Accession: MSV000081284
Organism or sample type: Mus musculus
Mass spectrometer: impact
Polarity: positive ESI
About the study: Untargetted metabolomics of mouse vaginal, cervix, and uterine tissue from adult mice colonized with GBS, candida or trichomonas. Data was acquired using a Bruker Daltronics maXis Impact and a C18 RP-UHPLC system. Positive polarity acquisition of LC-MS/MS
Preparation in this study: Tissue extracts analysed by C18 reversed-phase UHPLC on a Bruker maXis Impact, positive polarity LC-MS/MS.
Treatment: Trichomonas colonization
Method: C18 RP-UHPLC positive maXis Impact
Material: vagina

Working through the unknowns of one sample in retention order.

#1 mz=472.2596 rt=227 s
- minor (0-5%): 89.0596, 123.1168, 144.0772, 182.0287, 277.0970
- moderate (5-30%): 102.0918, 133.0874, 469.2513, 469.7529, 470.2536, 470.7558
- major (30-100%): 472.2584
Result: Small ions: 144.0772 C5H10N3O2+, 123.1168 C9H15+, 102.0918 C5H12NO+, 89.0596 C4H9O2+. Often a marker: 89.0596 (polyethylene glycol unit); isomers are possible. No confident formula. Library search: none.

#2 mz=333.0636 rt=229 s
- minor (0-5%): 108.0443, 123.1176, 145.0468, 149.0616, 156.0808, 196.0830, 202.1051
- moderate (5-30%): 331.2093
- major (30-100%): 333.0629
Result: Best ion formula, uncertain: C12H14N4NaO4S+. A better scan would help confirm this.

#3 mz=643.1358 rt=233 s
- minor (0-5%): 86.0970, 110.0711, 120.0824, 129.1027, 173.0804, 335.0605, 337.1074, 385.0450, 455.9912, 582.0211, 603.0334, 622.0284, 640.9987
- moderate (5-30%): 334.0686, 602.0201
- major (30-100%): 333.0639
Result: Best ion formula, uncertain: C24H28N8NaO8S2+. Estimated probability 0.79.

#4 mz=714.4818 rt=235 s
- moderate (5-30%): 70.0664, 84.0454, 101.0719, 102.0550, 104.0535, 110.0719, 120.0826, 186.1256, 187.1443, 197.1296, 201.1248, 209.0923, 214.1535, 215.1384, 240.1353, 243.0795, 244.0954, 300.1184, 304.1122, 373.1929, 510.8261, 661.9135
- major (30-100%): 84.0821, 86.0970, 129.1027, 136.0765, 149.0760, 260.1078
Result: Small ions: 136.0765 C8H10NO+, 102.0550 C4H8NO2+, 101.0719 C4H9N2O+, 86.0970 C5H12N+, 84.0454 C4H6NO+. Often a marker: 136.0765 (tyrosine immonium), 86.0970 (leucine or isoleucine immonium), 84.0454 (glutamate or glutamine fragment); isomers are possible. No confident formula. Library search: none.

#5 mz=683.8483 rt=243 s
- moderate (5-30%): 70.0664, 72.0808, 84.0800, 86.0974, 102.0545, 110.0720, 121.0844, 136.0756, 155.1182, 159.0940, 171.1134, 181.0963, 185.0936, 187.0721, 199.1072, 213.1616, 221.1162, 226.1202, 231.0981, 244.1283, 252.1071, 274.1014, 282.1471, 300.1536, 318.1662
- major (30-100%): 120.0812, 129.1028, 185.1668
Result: Small ions: 129.1028 C6H13N2O+, 120.0812 C8H10N+, 86.0974 C5H12N+, 72.0808 C4H10N+. Often a marker: 120.0812 (phenylalanine immonium), 86.0974 (leucine or isoleucine immonium); isomers are possible. No confident formula. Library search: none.

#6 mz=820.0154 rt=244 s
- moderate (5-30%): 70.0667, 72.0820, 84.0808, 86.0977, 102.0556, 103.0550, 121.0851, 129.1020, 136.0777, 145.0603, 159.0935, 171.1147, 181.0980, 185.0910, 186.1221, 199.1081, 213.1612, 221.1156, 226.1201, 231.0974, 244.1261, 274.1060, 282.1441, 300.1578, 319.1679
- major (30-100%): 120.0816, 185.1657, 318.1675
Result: Small ions: 120.0816 C8H10N+, 103.0550 C8H7+, 102.0556 C4H8NO2+, 84.0808 C5H10N+. Often a marker: 120.0816 (phenylalanine immonium); isomers are possible. No confident formula. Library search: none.

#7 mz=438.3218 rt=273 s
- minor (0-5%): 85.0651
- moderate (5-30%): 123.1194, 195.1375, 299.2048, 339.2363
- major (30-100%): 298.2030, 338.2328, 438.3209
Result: Tentative formulas, best first: C25H44NO5+ 0.58. Assuming C25H44NO5+: main product ions: 338.2328 C19H32NO4+, 298.2030 C16H28NO4+. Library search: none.

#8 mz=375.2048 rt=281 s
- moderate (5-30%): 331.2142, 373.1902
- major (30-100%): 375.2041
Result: Composition C22H28N2NaO2+; not identified further. Another ion of the same compound would help confirm this.

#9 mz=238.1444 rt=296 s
- minor (0-5%): 108.0813 [C7H10N+], 119.0634, 119.0865, 120.0820, 121.0890, 135.1055, 137.0984, 150.1250, 162.0933
- moderate (5-30%): 91.0539 [C7H7+], 109.0641, 136.1128 [C9H14N+], 148.0767 [C9H10NO+], 155.0863 [C12H11+], 179.1256, 238.1430 [C13H20NO3+ (precursor)]
- major (30-100%): 178.1236 [C11H16NO+]
Result: Ion C13H20NO3+, likely [M+H]+ of C13H19NO3; structure open. Estimated probability 0.88.

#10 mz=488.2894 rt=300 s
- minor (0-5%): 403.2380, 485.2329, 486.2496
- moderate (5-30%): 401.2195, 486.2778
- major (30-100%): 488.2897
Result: Best ion formula, uncertain: C28H39N3NaO3+. A better scan would help confirm this.

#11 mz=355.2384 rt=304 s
- moderate (5-30%): 79.0544 [C6H7+], 86.0594, 98.0607 [C5H8NO+], 112.0777, 119.0863 [C9H11+], 125.0817, 129.0690, 131.0867 [C10H11+], 143.0854 [C11H11+], 160.1210, 186.1355, 196.8985, 270.1888, 271.1882, 355.2362 [C22H31N2O2+ (precursor)]
- major (30-100%): 124.0766 [C7H10NO+], 157.1020 [C12H13+], 159.1182 [C12H15+], 185.1336 [C14H17+]
Result: Best ion formula, uncertain: C22H31N2O2+. Estimated probability 0.77.

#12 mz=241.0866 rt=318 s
- minor (0-5%): 105.0331, 154.0757, 211.0687
- moderate (5-30%): 152.0622 [C12H8+•], 210.0638
- major (30-100%): 153.0701 [C12H9+], 209.0605 [C14H9O2+]
Result: Likely Methyl 2-benzoylbenzoate, COC(=O)c1ccccc1C(=O)c1ccccc1 (C15H12O3, [M+H]+). Estimated probability 0.78.
Candidates for C15H12O3 [M+H]+, with the chance of each: Methyl 2-benzoylbenzoate, COC(=O)c1ccccc1C(=O)c1ccccc1: 78%; other: 22%

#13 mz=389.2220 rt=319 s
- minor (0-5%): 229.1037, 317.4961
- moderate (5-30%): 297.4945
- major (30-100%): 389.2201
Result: Best ion formula, uncertain: C23H30N2NaO2+. A better scan would help confirm this.

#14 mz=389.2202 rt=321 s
- minor (0-5%): 230.1139, 288.4851
- moderate (5-30%): 229.1087 [C12H16NNaO2+•]
- major (30-100%): 389.2210 [C23H30N2NaO2+ (precursor)]
Result: Best ion formula, uncertain: C23H30N2NaO2+. A better scan would help confirm this. Estimated probability 0.80.

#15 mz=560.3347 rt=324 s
- minor (0-5%): 86.0951, 125.0012, 524.3146, 544.3295, 557.3409
- moderate (5-30%): 104.1073 [C5H14NO+], 185.0750, 542.3266 [C28H49NO7P+], 543.3237
- major (30-100%): 184.0743 [C5H15NO4P+]
Result: Ion C28H51NO8P+, likely [M+H]+ of C28H50NO8P; structure open. Class: Glycerophospholipids. Estimated probability 0.99.

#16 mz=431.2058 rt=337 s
- minor (0-5%): 129.0553
- moderate (5-30%): 105.0713 [C8H9+], 134.0675, 429.2847
- major (30-100%): 133.0652 [C9H9O+]
Result: Best ion formula, uncertain: C24H31O7+. A better scan would help confirm this. Estimated probability 0.76.

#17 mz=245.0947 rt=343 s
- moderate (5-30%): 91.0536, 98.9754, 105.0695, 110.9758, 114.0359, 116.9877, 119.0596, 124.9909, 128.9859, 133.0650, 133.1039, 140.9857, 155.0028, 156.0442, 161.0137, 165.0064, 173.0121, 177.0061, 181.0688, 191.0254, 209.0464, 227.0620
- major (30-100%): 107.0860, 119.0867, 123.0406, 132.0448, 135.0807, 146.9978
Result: Small ions: 119.0867 C9H11+, 107.0860 C8H11+, 105.0695 C8H9+. No confident formula. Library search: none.

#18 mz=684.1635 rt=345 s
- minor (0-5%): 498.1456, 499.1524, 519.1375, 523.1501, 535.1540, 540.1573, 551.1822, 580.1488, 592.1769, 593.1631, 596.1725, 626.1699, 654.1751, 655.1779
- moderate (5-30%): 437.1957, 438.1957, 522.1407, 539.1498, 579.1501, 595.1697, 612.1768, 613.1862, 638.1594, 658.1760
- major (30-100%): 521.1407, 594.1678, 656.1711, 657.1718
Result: Mass differences fit CO to 656.1711, CH2O2 to 638.1594. No confident formula. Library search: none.

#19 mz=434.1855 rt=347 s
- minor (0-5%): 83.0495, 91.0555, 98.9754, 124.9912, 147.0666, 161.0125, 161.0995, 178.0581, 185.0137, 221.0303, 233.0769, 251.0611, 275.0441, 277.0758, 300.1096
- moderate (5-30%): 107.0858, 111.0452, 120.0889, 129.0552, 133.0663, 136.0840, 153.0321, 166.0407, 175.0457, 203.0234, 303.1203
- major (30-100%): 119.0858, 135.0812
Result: Small ions: 135.0812 C9H11O+, 129.0552 C6H9O3+, 119.0858 C9H11+, 111.0452 C6H7O2+, 107.0858 C8H11+. No confident formula. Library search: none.
